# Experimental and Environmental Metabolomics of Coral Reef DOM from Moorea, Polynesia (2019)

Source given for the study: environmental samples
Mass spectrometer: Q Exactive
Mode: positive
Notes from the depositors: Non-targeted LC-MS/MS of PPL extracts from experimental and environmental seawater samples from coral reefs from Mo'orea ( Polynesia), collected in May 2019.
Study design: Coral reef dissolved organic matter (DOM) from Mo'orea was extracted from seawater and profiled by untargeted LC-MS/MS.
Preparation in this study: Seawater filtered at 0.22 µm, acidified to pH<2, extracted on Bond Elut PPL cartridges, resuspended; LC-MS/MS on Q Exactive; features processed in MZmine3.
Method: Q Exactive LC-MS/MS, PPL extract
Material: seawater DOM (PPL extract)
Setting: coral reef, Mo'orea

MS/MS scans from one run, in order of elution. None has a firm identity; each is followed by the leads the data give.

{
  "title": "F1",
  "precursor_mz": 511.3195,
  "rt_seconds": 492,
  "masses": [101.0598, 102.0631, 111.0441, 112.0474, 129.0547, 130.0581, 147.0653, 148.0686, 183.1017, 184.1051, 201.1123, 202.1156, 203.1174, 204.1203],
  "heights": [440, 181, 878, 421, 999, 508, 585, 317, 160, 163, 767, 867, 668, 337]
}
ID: By mass alone: 111.0441 C6H7O2+, 101.0598 C5H9O2+.

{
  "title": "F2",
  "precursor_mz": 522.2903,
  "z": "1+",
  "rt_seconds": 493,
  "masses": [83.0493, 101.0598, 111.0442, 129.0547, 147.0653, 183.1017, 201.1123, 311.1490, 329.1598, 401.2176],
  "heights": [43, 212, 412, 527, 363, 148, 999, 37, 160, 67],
  "ann": ["C5H7O+", "C5H9O2+", "C6H7O2+", "", "", "C10H15O3+", "C10H17O4+", "", "C16H25O7+", "C20H33O8+"]
}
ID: C24H44NO11+; most likely C24H40O11 as [M+NH4]+. No structure assigned. Estimated probability 0.85.

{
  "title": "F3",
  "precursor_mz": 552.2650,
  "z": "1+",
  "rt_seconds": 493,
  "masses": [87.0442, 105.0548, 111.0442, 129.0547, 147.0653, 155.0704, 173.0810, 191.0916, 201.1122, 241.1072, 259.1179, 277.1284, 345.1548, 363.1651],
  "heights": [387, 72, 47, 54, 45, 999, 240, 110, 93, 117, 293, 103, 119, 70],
  "ann": ["C4H7O2+", "C4H9O3+", "C6H7O2+", "", "", "C8H11O3+", "C8H13O4+", "C8H15O5+", "C10H17O4+", "C12H17O5+", "C12H19O6+", "C12H21O7+", "C16H25O8+", "C16H27O9+"]
}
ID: [M+NH4]+ of C24H38O13, probably CC(O)CC(=O)OC(C)CC(=O)OC(C)CC(=O)OC(C)CC(=O)OC(C)CC(=O)OC(C)CC(=O)O. Class: Carboxylic acids and derivatives. Estimated probability 0.76.
Possible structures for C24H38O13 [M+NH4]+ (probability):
CC(O)CC(=O)OC(C)CC(=O)OC(C)CC(=O)OC(C)CC(=O)OC(C)CC(=O)OC(C)CC(=O)O, p=0.76
other, p=0.24

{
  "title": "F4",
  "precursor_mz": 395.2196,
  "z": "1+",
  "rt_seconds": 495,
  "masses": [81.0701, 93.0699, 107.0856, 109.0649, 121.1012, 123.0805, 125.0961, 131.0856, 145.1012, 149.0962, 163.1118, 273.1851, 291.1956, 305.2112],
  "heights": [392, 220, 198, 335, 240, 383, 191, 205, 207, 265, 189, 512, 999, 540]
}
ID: By mass alone: 163.1118 C11H15O+, 149.0962 C10H13O+, 145.1012 C11H13+, 131.0856 C10H11+, 125.0961 C8H13O+, 123.0805 C8H11O+, 121.1012 C9H13+, 109.0649 C7H9O+, 107.0856 C8H11+, 93.0699 C7H9+, 81.0701 C6H9+. Candidate ion formulas, none certain: C23H32NaO4+ (score 0.14, explains 100%).

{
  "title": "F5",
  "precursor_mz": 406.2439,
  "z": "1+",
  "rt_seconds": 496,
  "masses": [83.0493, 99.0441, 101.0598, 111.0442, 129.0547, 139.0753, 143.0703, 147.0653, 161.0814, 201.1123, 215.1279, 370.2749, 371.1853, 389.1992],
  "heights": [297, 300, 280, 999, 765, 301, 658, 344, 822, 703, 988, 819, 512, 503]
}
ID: By mass alone: 161.0814 C7H13O4+, 143.0703 C7H11O3+, 111.0442 C6H7O2+, 101.0598 C5H9O2+, 99.0441 C5H7O2+, 83.0493 C5H7O+. Candidate ion formulas, none certain: C19H36NO8+ (score 0.45, explains 75%).

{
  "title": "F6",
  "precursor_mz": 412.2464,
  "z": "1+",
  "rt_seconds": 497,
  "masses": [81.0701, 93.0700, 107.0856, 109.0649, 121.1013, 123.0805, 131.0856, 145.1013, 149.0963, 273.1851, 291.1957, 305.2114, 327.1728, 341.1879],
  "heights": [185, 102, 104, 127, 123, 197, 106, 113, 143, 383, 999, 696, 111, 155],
  "ann": ["C6H9+", "C7H9+", "C8H11+", "C7H9O+", "C9H13+", "C8H11O+", "C10H11+", "C11H13+", "C10H13O+", "", "", "", "C18H28ClO3+ loss of CH11NO3", "C19H30ClO3+ loss of H9NO3"]
}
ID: Best ion formula, uncertain: C19H39ClNO6+. Estimated probability 0.88.

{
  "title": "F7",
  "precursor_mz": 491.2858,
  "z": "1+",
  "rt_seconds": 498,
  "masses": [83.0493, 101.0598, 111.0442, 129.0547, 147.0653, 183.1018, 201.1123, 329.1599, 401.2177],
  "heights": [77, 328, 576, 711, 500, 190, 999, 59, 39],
  "ann": ["C5H7O+", "C5H9O2+", "C6H7O2+", "", "", "C10H15O3+", "C10H17O4+ (piece *C(=O)CCCCC(=O)OCCCCO)", "C16H25O7+", ""]
}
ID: [M+H]+ of C24H42O10, probably O=C(CCCCC(=O)OCCCCOC(=O)CCCCC(=O)OCCCCO)OCCCCO. Class: Carboxylic acids and derivatives. Estimated probability 0.72.
Possible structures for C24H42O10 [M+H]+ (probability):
O=C(CCCCC(=O)OCCCCOC(=O)CCCCC(=O)OCCCCO)OCCCCO, p=0.72
other, p=0.28

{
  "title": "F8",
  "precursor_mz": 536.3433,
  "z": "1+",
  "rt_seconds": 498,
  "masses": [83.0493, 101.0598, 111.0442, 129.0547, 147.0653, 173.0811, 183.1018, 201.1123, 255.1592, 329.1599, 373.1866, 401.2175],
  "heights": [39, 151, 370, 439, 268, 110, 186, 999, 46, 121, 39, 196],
  "ann": ["", "C5H9O2+", "C6H7O2+", "", "", "C8H13O4+", "C10H15O3+", "C10H17O4+", "C14H23O4+", "", "", ""]
}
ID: C26H50NO10+; most likely C26H46O10 as [M+NH4]+. No structure assigned. Estimated probability 0.84.

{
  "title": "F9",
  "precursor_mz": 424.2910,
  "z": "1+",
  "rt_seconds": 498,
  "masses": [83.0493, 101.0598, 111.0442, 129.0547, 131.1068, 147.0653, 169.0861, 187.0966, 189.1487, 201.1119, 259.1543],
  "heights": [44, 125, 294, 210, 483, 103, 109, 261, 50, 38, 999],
  "ann": ["C5H7O+", "C5H9O2+", "C6H7O2+", "", "C7H15O2+", "", "C9H13O3+", "C9H15O4+", "C10H21O3+", "", ""]
}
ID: C20H42NO8+; most likely C20H38O8 as [M+NH4]+. No structure assigned. Estimated probability 0.97.

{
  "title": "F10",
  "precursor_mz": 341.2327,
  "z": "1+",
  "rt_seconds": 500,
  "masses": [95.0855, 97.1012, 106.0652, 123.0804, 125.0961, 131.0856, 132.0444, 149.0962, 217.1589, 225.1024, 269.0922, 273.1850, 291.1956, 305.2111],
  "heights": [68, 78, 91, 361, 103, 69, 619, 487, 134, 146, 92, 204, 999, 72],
  "ann": ["C7H11+", "C7H13+", "", "C8H11O+", "C8H13O+", "C10H11+", "", "C10H13O+", "", "", "", "C18H25O2+ loss of CH8O3", "C18H27O3+ loss of CH6O2", "C19H29O3+ loss of 2 H2O"]
}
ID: Best ion formula, uncertain: C19H33O5+. Estimated probability 0.75.

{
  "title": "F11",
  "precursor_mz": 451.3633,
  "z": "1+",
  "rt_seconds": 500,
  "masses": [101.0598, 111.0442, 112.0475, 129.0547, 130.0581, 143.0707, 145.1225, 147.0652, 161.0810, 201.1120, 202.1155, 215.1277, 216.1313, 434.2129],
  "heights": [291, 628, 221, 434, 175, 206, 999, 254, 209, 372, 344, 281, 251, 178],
  "ann": ["C5H9O2+", "C6H7O2+", "", "", "", "C7H11O3+", "C8H17O2+", "", "C7H13O4+", "C10H17O4+", "", "C11H19O4+", "", ""]
}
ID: Best ion formula, uncertain: C24H51O7+. This scan alone may not settle the call. Estimated probability 0.79.

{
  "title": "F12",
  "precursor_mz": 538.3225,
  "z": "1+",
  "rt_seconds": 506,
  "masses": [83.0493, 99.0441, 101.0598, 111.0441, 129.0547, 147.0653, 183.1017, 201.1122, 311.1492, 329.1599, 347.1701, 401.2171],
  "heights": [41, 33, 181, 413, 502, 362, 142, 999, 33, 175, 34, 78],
  "ann": ["C5H7O+", "", "C5H9O2+", "C6H7O2+", "", "", "C10H15O3+", "C10H17O4+", "", "", "", ""]
}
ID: C25H48NO11+; most likely C25H44O11 as [M+NH4]+. No structure assigned. Estimated probability 0.87.

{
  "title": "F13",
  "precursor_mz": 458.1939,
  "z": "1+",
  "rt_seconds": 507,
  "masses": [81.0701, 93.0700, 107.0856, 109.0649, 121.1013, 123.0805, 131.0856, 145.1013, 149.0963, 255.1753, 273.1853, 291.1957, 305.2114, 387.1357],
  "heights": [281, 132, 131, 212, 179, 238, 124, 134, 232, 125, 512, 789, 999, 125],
  "ann": ["C6H9+", "C7H9+", "C8H11+", "C7H9O+", "C9H13+", "C8H11O+", "C10H11+", "C11H13+", "C10H13O+", "C18H23O+", "C18H25O2+", "C18H27O3+", "C19H29O3+", "C23H24KO3+ loss of H9NO3"]
}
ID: Best ion formula, uncertain: C23H33KNO6+. Another ion of the same compound would help confirm this. Estimated probability 0.81.

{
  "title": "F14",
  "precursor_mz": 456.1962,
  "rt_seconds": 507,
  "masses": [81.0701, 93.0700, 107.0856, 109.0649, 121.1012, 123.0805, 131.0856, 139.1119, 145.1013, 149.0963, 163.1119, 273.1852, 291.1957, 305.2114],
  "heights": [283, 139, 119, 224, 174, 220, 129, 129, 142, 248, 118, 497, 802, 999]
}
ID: By mass alone: 163.1119 C11H15O+, 149.0963 C10H13O+, 145.1013 C11H13+, 139.1119 C9H15O+, 131.0856 C10H11+, 123.0805 C8H11O+, 121.1012 C9H13+, 109.0649 C7H9O+, 107.0856 C8H11+, 93.0700 C7H9+, 81.0701 C6H9+. Candidate ion formulas, none certain: C24H30N3O4S+ (score 0.11, explains 97%).

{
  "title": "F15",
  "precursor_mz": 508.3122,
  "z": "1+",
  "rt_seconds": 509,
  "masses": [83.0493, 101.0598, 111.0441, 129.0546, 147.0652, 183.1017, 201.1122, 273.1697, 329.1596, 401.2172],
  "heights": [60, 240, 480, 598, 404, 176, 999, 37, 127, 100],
  "ann": ["C5H7O+", "C5H9O2+", "C6H7O2+", "", "", "C10H15O3+", "C10H17O4+ (piece *C(=O)CCCCC(=O)OCCCCO)", "", "", ""]
}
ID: [M+NH4]+ of C24H42O10, probably O=C(CCCCC(=O)OCCCCOC(=O)CCCCC(=O)OCCCCO)OCCCCO. Class: Carboxylic acids and derivatives. Estimated probability 0.78.
Possible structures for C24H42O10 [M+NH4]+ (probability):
O=C(CCCCC(=O)OCCCCOC(=O)CCCCC(=O)OCCCCO)OCCCCO, p=0.78
other, p=0.22

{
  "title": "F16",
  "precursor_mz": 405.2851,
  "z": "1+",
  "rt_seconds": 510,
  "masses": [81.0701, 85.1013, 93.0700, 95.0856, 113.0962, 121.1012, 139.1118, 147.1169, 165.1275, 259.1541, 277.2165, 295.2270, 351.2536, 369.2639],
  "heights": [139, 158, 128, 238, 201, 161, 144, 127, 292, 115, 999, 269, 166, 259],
  "ann": ["C6H9+", "C6H13+", "C7H9+", "C7H11+", "C7H13O+", "C9H13+", "C9H15O+", "C11H15+", "C11H17O+", "C13H23O5+", "C18H29O2+", "C18H31O3+", "C21H35O4+ loss of 3 H2O", "C21H37O5+ loss of 2 H2O"]
}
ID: A weak lead: MG 18:1;O3, C21H40O7, [M+H]+. Estimated probability 0.54.

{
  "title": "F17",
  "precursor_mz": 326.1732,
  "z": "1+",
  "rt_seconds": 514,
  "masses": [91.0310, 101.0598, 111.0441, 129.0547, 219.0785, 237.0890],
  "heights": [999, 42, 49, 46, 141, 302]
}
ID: Best ion formula, uncertain: C18H25NNaO3+. Another ion of the same compound would help confirm this. Some main peaks are unassigned, so the spectrum may be mixed.

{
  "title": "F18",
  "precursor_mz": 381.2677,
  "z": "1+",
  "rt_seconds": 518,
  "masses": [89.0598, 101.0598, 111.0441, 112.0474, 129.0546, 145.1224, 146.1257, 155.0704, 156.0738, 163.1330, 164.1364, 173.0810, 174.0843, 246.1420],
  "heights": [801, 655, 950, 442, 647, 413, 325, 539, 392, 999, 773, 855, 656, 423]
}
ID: Best ion formula, uncertain: C18H38NO7+. What was isolated is the M+1 isotope of that ion. Estimated probability 0.74.

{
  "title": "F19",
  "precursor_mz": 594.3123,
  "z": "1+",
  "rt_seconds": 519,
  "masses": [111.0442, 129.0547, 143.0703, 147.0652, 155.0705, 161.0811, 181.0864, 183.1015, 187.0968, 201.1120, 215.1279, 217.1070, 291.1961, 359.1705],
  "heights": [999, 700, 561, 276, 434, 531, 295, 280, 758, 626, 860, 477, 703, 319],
  "ann": ["C6H7O2+", "", "C7H11O3+", "", "C8H11O3+", "C7H13O4+", "C10H13O3+", "C10H15O3+", "C9H15O4+", "C10H17O4+", "C11H19O4+", "C10H17O5+", "C18H27O3+", "C17H27O8+"]
}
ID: C27H48NO13+; most likely C27H44O13 as [M+NH4]+. No structure assigned. Estimated probability 0.84.

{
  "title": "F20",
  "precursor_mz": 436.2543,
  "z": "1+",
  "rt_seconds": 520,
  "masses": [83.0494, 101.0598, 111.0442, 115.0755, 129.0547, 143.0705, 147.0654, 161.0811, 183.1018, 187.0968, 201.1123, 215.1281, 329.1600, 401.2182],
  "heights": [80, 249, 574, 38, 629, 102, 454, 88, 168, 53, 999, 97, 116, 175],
  "ann": ["C5H7O+", "C5H9O2+", "C6H7O2+", "", "", "C7H11O3+", "", "C7H13O4+", "C10H15O3+", "C9H15O4+", "C10H17O4+", "C11H19O4+", "", "C20H33O8+ loss of H2O + NH3"]
}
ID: [M+NH4]+ of C20H34O9; best candidate, uncertain: (AA-BD)2 linear, O=C(O)CCCCC(=O)OCCCCOC(=O)CCCCC(=O)OCCCCO. Class: Hydroxy acids and derivatives. Estimated probability 0.62.
Possible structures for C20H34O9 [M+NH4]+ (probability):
(AA-BD)2 linear, O=C(O)CCCCC(=O)OCCCCOC(=O)CCCCC(=O)OCCCCO, p=0.62
other, p=0.38

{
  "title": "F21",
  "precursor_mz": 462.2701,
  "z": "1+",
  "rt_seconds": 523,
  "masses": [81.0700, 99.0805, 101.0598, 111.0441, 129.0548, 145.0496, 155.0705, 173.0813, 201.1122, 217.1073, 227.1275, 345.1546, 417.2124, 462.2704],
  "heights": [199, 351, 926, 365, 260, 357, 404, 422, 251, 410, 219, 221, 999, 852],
  "ann": ["C6H9+", "C6H11O+", "C5H9O2+", "C6H7O2+", "", "C6H9O4+", "C8H11O3+", "C8H13O4+", "C10H17O4+", "C10H17O5+", "C12H19O4+", "C16H25O8+", "C20H33O9+ loss of C2H7N", "C22H40NO9+ precursor"]
}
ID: C22H40NO9+; most likely C22H36O9 as [M+NH4]+. No structure assigned. Estimated probability 0.82.

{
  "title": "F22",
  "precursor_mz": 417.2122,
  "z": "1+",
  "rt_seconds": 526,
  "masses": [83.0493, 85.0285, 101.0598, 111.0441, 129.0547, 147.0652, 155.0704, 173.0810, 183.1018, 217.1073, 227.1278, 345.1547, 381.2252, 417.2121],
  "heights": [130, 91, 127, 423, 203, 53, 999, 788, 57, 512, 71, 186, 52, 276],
  "ann": ["C5H7O+", "C4H5O2+", "C5H9O2+", "C6H7O2+", "", "", "C8H11O3+", "C8H13O4+", "C10H15O3+", "C10H17O5+", "C12H19O4+", "C16H25O8+ loss of C4H8O", "", "C20H33O9+ precursor"]
}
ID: C20H33O9+; most likely C20H32O9 as [M+H]+. No structure assigned. Estimated probability 0.72.
Possible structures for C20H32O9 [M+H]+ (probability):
O=C1CCCCC(=O)OCCOCCOC(=O)CCCCC(=O)OCCCCO1 (in silico), p=0.12
CC1CCOC(=O)CCCCC(=O)OCCOCCOC(=O)CCCCC(=O)O1 (in silico), p=0.03
other, p=0.85

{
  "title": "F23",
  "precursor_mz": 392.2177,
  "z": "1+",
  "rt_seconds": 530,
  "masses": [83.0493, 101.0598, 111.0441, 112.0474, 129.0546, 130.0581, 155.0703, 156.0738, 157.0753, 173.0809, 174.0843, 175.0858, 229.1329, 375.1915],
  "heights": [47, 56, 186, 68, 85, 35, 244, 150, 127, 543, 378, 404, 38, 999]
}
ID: Probably not a sample metabolite as such: magnesium adduct ion, MgC18H37O5Cl+. Estimated probability 0.71.

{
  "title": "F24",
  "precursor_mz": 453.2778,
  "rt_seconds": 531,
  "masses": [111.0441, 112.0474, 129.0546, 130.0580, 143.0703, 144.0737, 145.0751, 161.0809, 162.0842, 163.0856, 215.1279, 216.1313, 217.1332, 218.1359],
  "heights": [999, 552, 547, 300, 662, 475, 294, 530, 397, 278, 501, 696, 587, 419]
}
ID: By mass alone: 161.0809 C7H13O4+, 143.0703 C7H11O3+, 111.0441 C6H7O2+.

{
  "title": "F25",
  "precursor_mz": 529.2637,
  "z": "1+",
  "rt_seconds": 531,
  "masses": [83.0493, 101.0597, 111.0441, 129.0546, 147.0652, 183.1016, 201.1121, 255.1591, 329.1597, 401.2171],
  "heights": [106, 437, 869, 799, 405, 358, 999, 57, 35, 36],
  "ann": ["C5H7O+", "C5H9O2+", "C6H7O2+", "", "", "C10H15O3+", "C10H17O4+", "C14H23O4+", "", ""]
}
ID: Best ion formula, uncertain: C26H41O11+. Another ion of the same compound would help confirm this. Estimated probability 0.75.

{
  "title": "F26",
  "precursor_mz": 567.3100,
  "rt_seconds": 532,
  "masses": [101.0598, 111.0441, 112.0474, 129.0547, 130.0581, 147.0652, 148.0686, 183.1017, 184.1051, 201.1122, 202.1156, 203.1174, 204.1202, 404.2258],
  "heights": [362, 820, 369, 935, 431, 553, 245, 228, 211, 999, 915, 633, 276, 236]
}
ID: By mass alone: 111.0441 C6H7O2+, 101.0598 C5H9O2+.

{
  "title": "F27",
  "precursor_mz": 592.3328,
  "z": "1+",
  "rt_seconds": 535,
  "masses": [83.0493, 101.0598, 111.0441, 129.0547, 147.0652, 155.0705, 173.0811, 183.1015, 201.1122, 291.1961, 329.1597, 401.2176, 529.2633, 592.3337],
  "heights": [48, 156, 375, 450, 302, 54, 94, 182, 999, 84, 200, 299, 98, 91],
  "ann": ["C5H7O+", "C5H9O2+", "C6H7O2+", "", "", "C8H11O3+", "C8H13O4+", "C10H15O3+", "C10H17O4+", "C18H27O3+", "C16H25O7+", "C20H33O8+", "C26H41O11+ loss of C2H9NO", "C28H50NO12+ precursor"]
}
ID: C28H50NO12+; most likely C28H46O12 as [M+NH4]+. No structure assigned. Class: Carboxylic acids and derivatives. Estimated probability 0.89.

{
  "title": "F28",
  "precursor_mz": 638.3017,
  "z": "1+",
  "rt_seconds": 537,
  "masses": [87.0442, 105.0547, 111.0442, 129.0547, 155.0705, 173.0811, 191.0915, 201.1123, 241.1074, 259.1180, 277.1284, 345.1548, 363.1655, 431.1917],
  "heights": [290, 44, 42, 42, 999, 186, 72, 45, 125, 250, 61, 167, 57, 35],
  "ann": ["C4H7O2+", "C4H9O3+", "C6H7O2+", "", "C8H11O3+", "C8H13O4+", "C8H15O5+", "C10H17O4+", "C12H17O5+", "C12H19O6+", "C12H21O7+", "C16H25O8+", "C16H27O9+", ""]
}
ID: [M+NH4]+ of C28H44O15, probably CC(O)CC(=O)OC(C)CC(=O)OC(C)CC(=O)OC(C)CC(=O)OC(C)CC(=O)OC(C)CC(=O)OC(C)CC(=O)O. Estimated probability 0.75.
Possible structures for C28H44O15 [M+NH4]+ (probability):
CC(O)CC(=O)OC(C)CC(=O)OC(C)CC(=O)OC(C)CC(=O)OC(C)CC(=O)OC(C)CC(=O)OC(C)CC(=O)O, p=0.75
other, p=0.25

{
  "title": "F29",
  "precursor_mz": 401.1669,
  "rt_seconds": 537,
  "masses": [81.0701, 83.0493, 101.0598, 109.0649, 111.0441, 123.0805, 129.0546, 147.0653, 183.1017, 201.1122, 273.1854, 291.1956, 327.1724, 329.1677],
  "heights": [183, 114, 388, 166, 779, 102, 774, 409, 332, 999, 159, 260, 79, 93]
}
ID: By mass alone: 123.0805 C8H11O+, 111.0441 C6H7O2+, 109.0649 C7H9O+, 101.0598 C5H9O2+, 83.0493 C5H7O+, 81.0701 C6H9+. Candidate ion formulas, none certain: C16H25N4O8+ (score 0.28, explains 87%).
